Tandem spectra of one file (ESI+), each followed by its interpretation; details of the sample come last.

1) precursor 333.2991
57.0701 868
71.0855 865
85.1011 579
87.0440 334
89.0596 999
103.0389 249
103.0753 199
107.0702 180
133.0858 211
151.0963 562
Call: [M+H]+ of C19H40O4; a weak lead is 2-[2-(2-tridecoxyethoxy)ethoxy]ethanol, CCCCCCCCCCCCCOCCOCCOCCO or something close to it. Likely class: Organooxygen compounds. Confidence 0.53. Retention 442 s.
Candidates for C19H40O4 [M+H]+, with the chance of each: 2-[2-(2-tridecoxyethoxy)ethoxy]ethanol, CCCCCCCCCCCCCOCCOCCOCCO: 0.53 | 2-[2-[2-(11-methyldodecoxy)ethoxy]ethoxy]ethanol, CC(C)CCCCCCCCCCOCCOCCOCCO: 0.06 | something else: 0.41

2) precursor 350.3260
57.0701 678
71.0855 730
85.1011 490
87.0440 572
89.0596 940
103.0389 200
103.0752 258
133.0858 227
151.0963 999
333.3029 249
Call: Assigned ions: 151.0963 C6H15O4+, 87.0440 C4H7O2+, 71.0855 C5H11+, 57.0701 C4H9+. [M+NH4]+ of C19H40O4; a weak lead is 2-[2-(2-tridecoxyethoxy)ethoxy]ethanol, CCCCCCCCCCCCCOCCOCCOCCO or something close to it. Likely class: Organooxygen compounds. Confidence 0.55. Retention 443 s.
Candidates for C19H40O4 [M+NH4]+, with the chance of each: 2-[2-(2-tridecoxyethoxy)ethoxy]ethanol, CCCCCCCCCCCCCOCCOCCOCCO: 0.55 | 2-[2-[2-(11-methyldodecoxy)ethoxy]ethoxy]ethanol, CC(C)CCCCCCCCCCOCCOCCOCCO: 0.07 | something else: 0.38

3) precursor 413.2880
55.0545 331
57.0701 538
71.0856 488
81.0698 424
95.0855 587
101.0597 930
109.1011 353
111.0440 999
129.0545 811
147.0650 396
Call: Ion formula probably C23H41O6+. Retention 443 s.

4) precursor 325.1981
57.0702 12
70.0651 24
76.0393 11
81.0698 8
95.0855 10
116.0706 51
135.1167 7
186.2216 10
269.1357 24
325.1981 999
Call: Losses from the precursor: C4H8 to 269.1357. By mass alone: 135.1167 C10H15+, 116.0706 C5H10NO2+, 95.0855 C7H11+, 81.0698 C6H9+, 76.0393 C2H6NO2+, 70.0651 C4H8N+, 57.0702 C4H9+. Retention 444 s.

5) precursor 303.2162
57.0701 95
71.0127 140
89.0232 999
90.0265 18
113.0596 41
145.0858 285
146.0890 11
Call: Fragment formulas: 145.0858 C7H13O3+, 89.0232 C3H5O3+. Tentatively dibutyl 2-butoxybutanedioate, CCCCOC(=O)CC(OCCCC)C(=O)OCCCC (C16H30O5, [M+H]+). Confidence 0.60. Retention 445 s.
Candidates for C16H30O5 [M+H]+, with the chance of each: dibutyl 2-butoxybutanedioate, CCCCOC(=O)CC(OCCCC)C(=O)OCCCC: 0.60 | bis(2-methylpropyl) 2-(2-methylpropoxy)butanedioate, CC(C)COC(=O)CC(OCC(C)C)C(=O)OCC(C)C: 0.09 | something else: 0.31

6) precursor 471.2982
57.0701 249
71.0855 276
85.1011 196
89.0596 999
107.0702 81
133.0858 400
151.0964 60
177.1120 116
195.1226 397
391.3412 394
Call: Assigned ions: 391.3412 C22H47O5+, 195.1226 C8H19O5+, 133.0858 C6H13O3+, 89.0596 C4H9O2+, 71.0855 C5H11+, 57.0701 C4H9+. Ion C22H47O8S+, likely [M+H]+ of C22H46O8S; structure open. Confidence 0.81. Retention 445 s.
Candidates for C22H46O8S [M+H]+, with the chance of each: CCCCCCCCCCCCCCOCCOCCOCCOCCOS(=O)(=O)O: 0.49 | something else: 0.51

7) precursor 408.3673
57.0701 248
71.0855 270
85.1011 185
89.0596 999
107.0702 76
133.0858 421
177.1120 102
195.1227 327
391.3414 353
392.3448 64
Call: [M+NH4]+ of C22H46O5; a weak lead is 2-[2-[2-(2-tetradecoxyethoxy)ethoxy]ethoxy]ethanol, CCCCCCCCCCCCCCOCCOCCOCCOCCO or something close to it. Likely class: Organooxygen compounds. Confidence 0.67. Retention 446 s.
Candidates for C22H46O5 [M+NH4]+, with the chance of each: 2-[2-[2-(2-tetradecoxyethoxy)ethoxy]ethoxy]ethanol, CCCCCCCCCCCCCCOCCOCCOCCOCCO: 0.67 | something else: 0.33

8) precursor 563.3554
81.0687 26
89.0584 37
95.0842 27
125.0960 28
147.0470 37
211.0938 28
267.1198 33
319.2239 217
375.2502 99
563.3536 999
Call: Fragments: 375.2502 C21H36NaO4+, 319.2239 C18H32NaO3+, 267.1198 C12H20NaO5+, 211.0938 C9H16NaO4+, 125.0960 C8H13O+. Ion formula probably C30H52NaO8+. Retention 446 s.

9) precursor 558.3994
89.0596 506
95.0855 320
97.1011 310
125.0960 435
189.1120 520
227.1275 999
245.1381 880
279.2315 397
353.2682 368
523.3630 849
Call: Ion formula probably C30H56NO8+. Retention 446 s.

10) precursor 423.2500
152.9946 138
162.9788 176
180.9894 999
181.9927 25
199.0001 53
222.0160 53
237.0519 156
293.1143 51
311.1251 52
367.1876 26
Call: [M+H]+ of C20H39O7P, probably dibutyl 2-dibutoxyphosphorylbutanedioate, CCCCOC(=O)CC(C(=O)OCCCC)P(=O)(OCCCC)OCCCC. Confidence 0.75. Retention 447 s.
Candidates for C20H39O7P [M+H]+, with the chance of each: dibutyl 2-dibutoxyphosphorylbutanedioate, CCCCOC(=O)CC(C(=O)OCCCC)P(=O)(OCCCC)OCCCC: 0.75 | something else: 0.25

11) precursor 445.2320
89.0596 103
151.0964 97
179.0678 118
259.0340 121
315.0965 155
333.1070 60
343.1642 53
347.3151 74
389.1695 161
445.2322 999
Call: Fragments: 389.1695 C16H31NaO7P+, 315.0965 C12H21NaO6P+, 259.0340 C8H13NaO6P+. Tentatively dibutyl 2-dibutoxyphosphorylbutanedioate, CCCCOC(=O)CC(C(=O)OCCCC)P(=O)(OCCCC)OCCCC (C20H39O7P, [M+Na]+). Likely class: Organic phosphonic acids and derivatives. Confidence 0.51. Retention 447 s.
Candidates for C20H39O7P [M+Na]+, with the chance of each: dibutyl 2-dibutoxyphosphorylbutanedioate, CCCCOC(=O)CC(C(=O)OCCCC)P(=O)(OCCCC)OCCCC: 0.51 | CC(C)COC(=O)CC(C(=O)OCC(C)C)P(=O)(OCC(C)C)OCC(C)C (in silico): 0.06 | something else: 0.43

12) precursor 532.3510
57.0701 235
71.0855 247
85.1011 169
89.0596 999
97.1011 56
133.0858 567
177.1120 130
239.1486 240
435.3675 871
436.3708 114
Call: Main product ions: 435.3675 C24H51O6+, 89.0596 C4H9O2+. [M+NH4]+ of C24H50O9S; a weak lead is CCCCCCCCCCCCCCOCCOCCOCCOCCOCCOS(=O)(=O)O or something close to it. Likely class: Organic sulfuric acids and derivatives. Confidence 0.68. Retention 447 s.
Candidates for C24H50O9S [M+NH4]+, with the chance of each: CCCCCCCCCCCCCCOCCOCCOCCOCCOCCOS(=O)(=O)O: 0.68 | something else: 0.32

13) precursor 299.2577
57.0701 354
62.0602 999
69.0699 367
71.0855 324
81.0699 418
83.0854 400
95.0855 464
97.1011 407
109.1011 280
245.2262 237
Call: The ion is C18H35O3+. Likely class: Fatty Acyls. Confidence 1.00. Retention 447 s.

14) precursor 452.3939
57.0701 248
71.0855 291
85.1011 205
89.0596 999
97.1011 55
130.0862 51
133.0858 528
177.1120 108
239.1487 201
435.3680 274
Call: Fragments: 435.3680 C24H51O6+, 71.0855 C5H11+. [M+NH4]+ of C24H50O6; a weak lead is CCCCCCCCCCCCCCOCCOCCOCCOCCOCCO or something close to it. Likely class: Organooxygen compounds. Confidence 0.55. Retention 447 s.
Candidates for C24H50O6 [M+NH4]+, with the chance of each: CCCCCCCCCCCCCCOCCOCCOCCOCCOCCO: 0.55 | something else: 0.45

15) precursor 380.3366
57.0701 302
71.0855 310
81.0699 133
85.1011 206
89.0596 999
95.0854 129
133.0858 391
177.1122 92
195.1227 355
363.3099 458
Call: [M+NH4]+ of C20H42O5; probably 3,6,9,12-Tetraoxatetracosan-1-ol, CCCCCCCCCCCCOCCOCCOCCOCCO or a near isomer. Likely class: Organooxygen compounds. Confidence 0.78. Retention 448 s.
Candidates for C20H42O5 [M+NH4]+, with the chance of each: 3,6,9,12-Tetraoxatetracosan-1-ol, CCCCCCCCCCCCOCCOCCOCCOCCO: 0.78 | 2-[2-[2-[2-(3-methylundecoxy)ethoxy]ethoxy]ethoxy]ethanol, CCCCCCCCC(C)CCOCCOCCOCCOCCO: 0.06 | something else: 0.16

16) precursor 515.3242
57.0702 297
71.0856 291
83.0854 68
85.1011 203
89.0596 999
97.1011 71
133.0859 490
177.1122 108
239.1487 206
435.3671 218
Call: Ion formula probably C24H51O9S+. Confidence 0.81. Retention 448 s.
Candidates for C24H50O9S [M+H]+, with the chance of each: CCCCCCCCCCCCCCOCCOCCOCCOCCOCCOS(=O)(=O)O: 0.29 | something else: 0.71

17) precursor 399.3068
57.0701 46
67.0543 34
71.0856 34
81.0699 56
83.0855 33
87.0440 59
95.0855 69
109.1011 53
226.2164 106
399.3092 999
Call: By mass alone: 109.1011 C8H13+, 95.0855 C7H11+, 87.0440 C4H7O2+, 83.0855 C6H11+, 81.0699 C6H9+, 71.0856 C5H11+, 67.0543 C5H7+, 57.0701 C4H9+. Retention 449 s.

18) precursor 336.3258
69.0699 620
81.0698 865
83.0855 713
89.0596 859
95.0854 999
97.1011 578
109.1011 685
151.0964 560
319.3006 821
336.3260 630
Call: Ion formula probably C22H42NO+. Confidence 0.87. Retention 449 s.

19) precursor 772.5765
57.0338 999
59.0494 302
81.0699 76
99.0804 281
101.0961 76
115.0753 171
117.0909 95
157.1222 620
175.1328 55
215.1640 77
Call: Ion C39H82NO13+, likely [M+NH4]+ of C39H78O13; structure open. Confidence 0.82. Retention 449 s.
Candidates for C39H78O13 [M+NH4]+, with the chance of each: C=CCOCC(C)OCC(C)OCC(C)OCC(C)OCC(C)OCC(C)OCC(C)OCC(C)OCC(C)OCC(C)OCC(C)OCC(C)O (in silico): 0.13 | C=CCOC(C)COC(C)COC(C)COC(C)COC(C)COC(C)COC(C)COC(C)COC(C)COC(C)COC(C)COC(C)CO (in silico): 0.06 | something else: 0.81

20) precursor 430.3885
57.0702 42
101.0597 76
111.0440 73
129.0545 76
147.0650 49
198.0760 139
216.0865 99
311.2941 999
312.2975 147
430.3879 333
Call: Peaks explained: 311.2941 C20H39O2+, 129.0545 C6H9O3+, 101.0597 C5H9O2+. Ion formula probably C25H52NO4+. Confidence 0.87. Retention 451 s.
Candidates for C25H52NO4 [M]+, with the chance of each: bis(2-hydroxyethyl)-methyl-(2-octadecanoyloxyethyl)azanium, CCCCCCCCCCCCCCCCCC(=O)OCC[N+](C)(CCO)CCO: 0.45 | something else: 0.55

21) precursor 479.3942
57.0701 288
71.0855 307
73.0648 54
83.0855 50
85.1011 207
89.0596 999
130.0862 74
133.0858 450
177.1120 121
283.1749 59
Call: Fragment formulas: 283.1749 C12H27O7+, 85.1011 C6H13+, 71.0855 C5H11+, 57.0701 C4H9+. [M+H]+ of C26H54O7; a weak lead is 3,6,9,12,15,18-Hexaoxadotriacontan-1-ol, CCCCCCCCCCCCCCOCCOCCOCCOCCOCCOCCO or something close to it. Likely class: Organooxygen compounds. Confidence 0.66. Retention 451 s.
Candidates for C26H54O7 [M+H]+, with the chance of each: 3,6,9,12,15,18-Hexaoxadotriacontan-1-ol, CCCCCCCCCCCCCCOCCOCCOCCOCCOCCOCCO: 0.66 | something else: 0.34

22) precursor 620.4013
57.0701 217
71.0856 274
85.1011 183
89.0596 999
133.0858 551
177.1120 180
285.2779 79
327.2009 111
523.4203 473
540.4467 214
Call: Main product ions: 523.4203 C28H59O8+, 133.0858 C6H13O3+, 89.0596 C4H9O2+. [M+NH4]+ of C28H58O11S; probably CCCCCCCCCCCCCCOCCOCCOCCOCCOCCOCCOCCOS(=O)(=O)O or a near isomer. Likely class: Organic sulfuric acids and derivatives. Confidence 0.70. Retention 452 s.
Candidates for C28H58O11S [M+NH4]+, with the chance of each: CCCCCCCCCCCCCCOCCOCCOCCOCCOCCOCCOCCOS(=O)(=O)O: 0.70 | something else: 0.30

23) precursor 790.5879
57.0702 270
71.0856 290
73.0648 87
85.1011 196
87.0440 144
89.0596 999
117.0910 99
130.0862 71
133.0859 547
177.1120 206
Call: Fragment formulas: 133.0859 C6H13O3+, 89.0596 C4H9O2+, 71.0856 C5H11+. Ion C39H84NO14+, likely [M+NH4]+ of C39H80O14; structure open. Likely class: Organooxygen compounds. Confidence 0.89. Retention 452 s.
Candidates for C39H80O14 [M+NH4]+, with the chance of each: CCCCCCCCCCCCCOCCOCCOCCOCCOCCOCCOCCOCCOCCOCCOCCOCCOCCO: 0.26 | CC(C)CCCCCCCCCCOCCOCCOCCOCCOCCOCCOCCOCCOCCOCCOCCOCCOCCO: 0.05 | something else: 0.69

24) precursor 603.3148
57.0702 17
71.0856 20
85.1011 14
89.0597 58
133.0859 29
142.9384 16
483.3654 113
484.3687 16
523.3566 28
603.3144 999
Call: Losses from the precursor: SO3 to 523.3566. By mass alone: 133.0859 C6H13O3+, 89.0597 C4H9O2+, 85.1011 C6H13+, 71.0856 C5H11+, 57.0702 C4H9+. Retention 453 s.

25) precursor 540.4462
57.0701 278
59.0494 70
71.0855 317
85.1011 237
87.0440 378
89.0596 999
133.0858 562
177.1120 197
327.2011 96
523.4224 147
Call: [M+NH4]+ of C28H58O8; a weak lead is CCCCCCCCCCCCCCOCCOCCOCCOCCOCCOCCOCCO or something close to it. Likely class: Organooxygen compounds. Confidence 0.52. Retention 453 s.
Candidates for C28H58O8 [M+NH4]+, with the chance of each: CCCCCCCCCCCCCCOCCOCCOCCOCCOCCOCCOCCO: 0.52 | something else: 0.48

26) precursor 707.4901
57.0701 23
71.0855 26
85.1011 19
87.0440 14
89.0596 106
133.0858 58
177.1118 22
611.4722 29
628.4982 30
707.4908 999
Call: Ion formula probably C35H72NaO12+. This ion alone may not settle the call. Confidence 0.51. Retention 455 s.

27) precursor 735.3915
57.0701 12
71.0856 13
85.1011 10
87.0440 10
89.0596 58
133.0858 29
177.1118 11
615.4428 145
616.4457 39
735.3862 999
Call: By mass alone: 133.0858 C6H13O3+, 89.0596 C4H9O2+, 87.0440 C4H7O2+, 85.1011 C6H13+, 71.0856 C5H11+, 57.0701 C4H9+. Retention 456 s.

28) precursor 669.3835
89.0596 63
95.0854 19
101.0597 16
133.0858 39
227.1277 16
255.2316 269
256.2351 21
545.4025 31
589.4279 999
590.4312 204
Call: [M+Na]+ of C30H62O12S; a weak lead is CCCCCCCCCCCCCCOCCOCCOCCOCCOCCOCCOCCOCCOS(=O)(=O)O or something close to it. Confidence 0.58. Retention 456 s.
Candidates for C30H62O12S [M+Na]+, with the chance of each: CCCCCCCCCCCCCCOCCOCCOCCOCCOCCOCCOCCOCCOS(=O)(=O)O: 0.58 | something else: 0.42

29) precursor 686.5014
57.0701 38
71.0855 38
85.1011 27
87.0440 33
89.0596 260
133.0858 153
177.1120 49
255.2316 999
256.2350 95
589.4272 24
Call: [M+NH4]+ of C34H68O12; a weak lead is CCCCCCCCCCCCCC(=O)OCCOCCOCCOCCOCCOCCOCCOCCOCCOCCO or something close to it. Likely class: Fatty Acyls. Confidence 0.62. Retention 457 s.
Candidates for C34H68O12 [M+NH4]+, with the chance of each: CCCCCCCCCCCCCC(=O)OCCOCCOCCOCCOCCOCCOCCOCCOCCOCCO: 0.62 | something else: 0.38

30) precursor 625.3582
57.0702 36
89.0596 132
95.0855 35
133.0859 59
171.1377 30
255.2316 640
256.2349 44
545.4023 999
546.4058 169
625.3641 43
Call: Ion C28H58NaO11S+, likely [M+Na]+ of C28H58O11S; structure open. Likely class: Organic sulfuric acids and derivatives. This ion alone may not settle the call. Confidence 0.87. Retention 457 s.

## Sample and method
Source given for the study: built environment
MS platform: Q Exactive
Method: C18 positive ESI Q Exactive Plus
Material: metal surface swab
Setting: office building
Surface location: stair_handrail
Extract: 50% ethanol
Study: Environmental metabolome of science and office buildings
